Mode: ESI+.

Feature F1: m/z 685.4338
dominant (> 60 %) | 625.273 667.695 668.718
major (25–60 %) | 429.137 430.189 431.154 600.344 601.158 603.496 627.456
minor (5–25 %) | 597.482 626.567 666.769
Ion formula C42H63NaO4P+; adduct and structure open. Another ion of the same compound would help confirm this. It comes off at 89.0 min.

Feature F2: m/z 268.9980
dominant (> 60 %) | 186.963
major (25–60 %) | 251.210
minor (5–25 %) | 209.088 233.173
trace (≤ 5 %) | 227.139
Likely salt cluster ion: C6H9O6Na4+. This scan alone may not settle the call. Estimated probability 0.95. It comes off at 89.0 min.

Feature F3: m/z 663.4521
dominant (> 60 %) | 495.266 [C30H40O4P+] 551.328 [C34H48O4P+]
minor (5–25 %) | 439.203 [C26H32O4P+] 607.391 [C38H56O4P+ loss of C4H8]
Tentatively Tris(2,4-di-tert-butylphenyl)phosphate, CC(C)(C)c1ccc(OP(=O)(Oc2ccc(C(C)(C)C)cc2C(C)(C)C)Oc2ccc(C(C)(C)C)cc2C(C)(C)C)c(C(C)(C)C)c1 (C42H63O4P, [M+H]+). Estimated probability 0.54. It comes off at 89.1 min.
Structure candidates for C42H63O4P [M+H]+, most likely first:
- Tris(2,4-di-tert-butylphenyl)phosphate, CC(C)(C)c1ccc(OP(=O)(Oc2ccc(C(C)(C)C)cc2C(C)(C)C)Oc2ccc(C(C)(C)C)cc2C(C)(C)C)c(C(C)(C)C)c1 54%
- tris(3,5-ditert-butylphenyl) phosphate, CC(C)(C)c1cc(OP(=O)(Oc2cc(C(C)(C)C)cc(C(C)(C)C)c2)Oc2cc(C(C)(C)C)cc(C(C)(C)C)c2)cc(C(C)(C)C)c1 4%
- none of these 42%

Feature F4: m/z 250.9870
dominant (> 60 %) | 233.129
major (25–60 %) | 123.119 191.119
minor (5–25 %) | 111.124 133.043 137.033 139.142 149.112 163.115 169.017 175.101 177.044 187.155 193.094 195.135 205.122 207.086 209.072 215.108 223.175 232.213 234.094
Reads as inorganic or metal-containing ion. This scan alone may not settle the call. Estimated probability 0.78. It comes off at 89.3 min.

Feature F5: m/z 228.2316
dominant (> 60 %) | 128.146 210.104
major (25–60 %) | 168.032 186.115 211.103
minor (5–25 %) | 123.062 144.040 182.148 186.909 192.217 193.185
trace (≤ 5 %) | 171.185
Ion formula probably C14H30NO+. Some main peaks are unassigned, so the spectrum may be mixed. It comes off at 89.3 min.

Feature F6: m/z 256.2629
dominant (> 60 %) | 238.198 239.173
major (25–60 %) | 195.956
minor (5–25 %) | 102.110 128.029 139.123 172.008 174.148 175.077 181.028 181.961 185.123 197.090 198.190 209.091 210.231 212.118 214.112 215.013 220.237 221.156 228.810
Ion formula probably C16H34NO+. Some main peaks are unassigned, so the spectrum may be mixed. It comes off at 89.3 min.

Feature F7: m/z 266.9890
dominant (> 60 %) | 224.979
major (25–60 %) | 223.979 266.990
Reads as inorganic or metal-containing ion. Estimated probability 0.80. It comes off at 89.3 min.

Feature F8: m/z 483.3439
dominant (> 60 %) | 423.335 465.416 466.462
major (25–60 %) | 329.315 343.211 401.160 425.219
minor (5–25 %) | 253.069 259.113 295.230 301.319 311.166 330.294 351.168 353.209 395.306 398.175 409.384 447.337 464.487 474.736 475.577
Ion formula probably C29H48NaO4+. This scan alone may not settle the call. It comes off at 89.4 min.

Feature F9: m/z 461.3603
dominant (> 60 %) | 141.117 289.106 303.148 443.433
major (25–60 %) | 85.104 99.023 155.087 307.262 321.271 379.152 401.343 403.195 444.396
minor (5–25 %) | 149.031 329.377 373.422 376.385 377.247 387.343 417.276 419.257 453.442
Ion formula probably C29H49O4+. This scan alone may not settle the call. Some main peaks are unassigned, so the spectrum may be mixed. It comes off at 89.4 min.

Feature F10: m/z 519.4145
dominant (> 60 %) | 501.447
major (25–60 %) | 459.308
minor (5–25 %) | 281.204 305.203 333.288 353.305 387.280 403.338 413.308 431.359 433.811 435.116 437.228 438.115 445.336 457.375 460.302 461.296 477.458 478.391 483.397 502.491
Ion formula probably C31H55N2O4+. This scan alone may not settle the call. It comes off at 89.6 min.

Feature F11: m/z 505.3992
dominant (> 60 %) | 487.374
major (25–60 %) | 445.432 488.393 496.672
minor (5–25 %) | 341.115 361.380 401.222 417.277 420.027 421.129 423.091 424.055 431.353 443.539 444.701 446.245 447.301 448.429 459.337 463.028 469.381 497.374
Ion formula probably C30H53N2O4+. This scan alone may not settle the call. It comes off at 89.8 min.

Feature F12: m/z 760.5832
dominant (> 60 %) | 184.025 [C7H6NO5+]
minor (5–25 %) | 675.411 742.858
trace (≤ 5 %) | 700.813 743.769
A weak lead: PC 34:1, C42H82NO8P, [M+H]+. This scan alone may not settle the call. Estimated probability 0.60. It comes off at 89.8 min.

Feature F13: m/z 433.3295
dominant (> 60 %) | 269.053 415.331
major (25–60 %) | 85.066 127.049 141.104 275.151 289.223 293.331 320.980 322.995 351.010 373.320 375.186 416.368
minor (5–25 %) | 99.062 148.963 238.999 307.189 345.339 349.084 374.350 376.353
Ion formula probably C27H45O4+. Some main peaks are unassigned, so the spectrum may be mixed. It comes off at 89.9 min.

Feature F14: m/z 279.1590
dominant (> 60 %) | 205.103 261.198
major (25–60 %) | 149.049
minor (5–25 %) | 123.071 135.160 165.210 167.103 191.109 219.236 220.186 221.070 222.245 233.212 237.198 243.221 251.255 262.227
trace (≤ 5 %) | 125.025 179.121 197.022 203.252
Ion formula probably C16H23O4+. This scan alone may not settle the call. Some main peaks are unassigned, so the spectrum may be mixed. It comes off at 90.0 min.

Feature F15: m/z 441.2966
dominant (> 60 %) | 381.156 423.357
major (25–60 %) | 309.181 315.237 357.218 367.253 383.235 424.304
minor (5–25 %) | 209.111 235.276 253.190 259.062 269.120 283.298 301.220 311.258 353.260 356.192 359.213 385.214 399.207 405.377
Ion formula probably C26H42NaO4+. Another ion of the same compound would help confirm this. It comes off at 90.0 min.

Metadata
Organism or sample type: Homo sapiens
Mass spectrometer: LTQ Orbitrap Velos
This injection: method: lipidomics, positive mode; treatment: mock infection; material: Calu-3 2B4 cells; time: 0 hours
Project: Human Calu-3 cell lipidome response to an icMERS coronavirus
